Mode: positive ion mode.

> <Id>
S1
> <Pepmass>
653.4833
85.0998: 1
87.0434: 2
89.0589: 4
113.1330: 1
133.0855: 12 C6H13O3+
177.1119: 5 C8H17O4+
184.0730: 7
185.0744: 1
221.1362: 2
269.1377: 1
283.2634: 100 C18H35O2+
284.2654: 20
285.2689: 3
309.2726: 1
311.2909: 3
312.2970: 1
327.2857: 2
415.3396: 1
650.4292: 4
650.9145: 1
651.4399: 1
653.4818: 10 precursor
-> Tentatively CCCCCCCCCCCCCCCC(=O)OCCOCCOCCOCCOCCOCCOCCOCCOCCO or a related isomer (C34H68O11, [M+H]+). Retention time: 7.4 min.
Ranked candidates for C34H68O11 [M+H]+: CCCCCCCCCCCCCCCC(=O)OCCOCCOCCOCCOCCOCCOCCOCCOCCO 0.64 | something else 0.36

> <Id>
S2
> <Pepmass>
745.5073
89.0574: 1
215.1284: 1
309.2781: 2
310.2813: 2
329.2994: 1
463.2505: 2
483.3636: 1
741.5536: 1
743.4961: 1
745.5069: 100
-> Ion formula C38H74NaO12+; adduct and structure open. A better scan would help confirm this. Retention time: 7.4 min.

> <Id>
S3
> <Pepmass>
591.4465
85.0997: 2
89.0592: 5
117.0876: 1
133.0842: 6
134.0869: 1
155.0990: 1
177.1120: 2
215.1156: 1
221.1375: 1
265.2520: 1
271.2634: 1
285.2725: 2
309.2793: 100 C20H37O2+
310.2820: 23
311.2919: 10
312.2967: 2
353.3100: 1
587.6891: 2
588.0289: 9
588.4462: 9
588.6995: 1
589.3849: 2
589.4277: 3
591.4454: 6 precursor
-> C32H63O9+; most likely C32H62O9 as [M+H]+. No structure assigned. Likely class: Fatty Acyls. Retention time: 7.5 min.
Ranked candidates for C32H62O9 [M+H]+: CCCCCCCCC=CCCCCCCCC(=O)OCCOCCOCCOCCOCCOCCOCCO (in silico) 0.18 | something else 0.82

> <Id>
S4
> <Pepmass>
697.5104
89.0586: 5 C4H9O2+
133.0838: 4
177.1119: 4 C8H17O4+
221.1393: 1
265.1669: 2
283.2630: 100 C18H35O2+
284.2678: 24
285.2733: 2
309.2822: 3
311.2934: 1
312.2901: 1
415.3420: 2
693.9541: 1
694.4428: 2
694.5063: 1
694.9437: 2
697.5085: 10 precursor
-> Tentative composition C36H73O12+. Another ion of the same compound would help confirm this. Retention time: 7.3 min.

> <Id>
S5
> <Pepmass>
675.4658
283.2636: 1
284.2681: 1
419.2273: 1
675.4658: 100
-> Tentative composition C34H68NaO11+. A better scan would help confirm this. Retention time: 7.3 min.

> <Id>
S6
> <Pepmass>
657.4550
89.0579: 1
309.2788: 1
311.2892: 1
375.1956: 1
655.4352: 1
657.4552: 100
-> Tentatively CCCCCCCCC=CCCCCCCCC(=O)OCCOCCOCCOCCOCCOCCOCCOCCO or a related isomer (C34H66O10, [M+Na]+). Retention time: 7.5 min.

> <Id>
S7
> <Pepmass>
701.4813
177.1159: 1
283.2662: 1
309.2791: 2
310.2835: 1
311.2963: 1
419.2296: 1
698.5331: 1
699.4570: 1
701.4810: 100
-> Tentative composition C36H70NaO11+. A better scan would help confirm this. Retention time: 7.4 min.

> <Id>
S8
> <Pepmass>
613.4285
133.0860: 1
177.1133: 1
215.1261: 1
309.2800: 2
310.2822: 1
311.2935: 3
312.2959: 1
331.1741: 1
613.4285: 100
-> Ion formula C32H62NaO9+; adduct and structure open. A better scan would help confirm this. Retention time: 7.5 min.
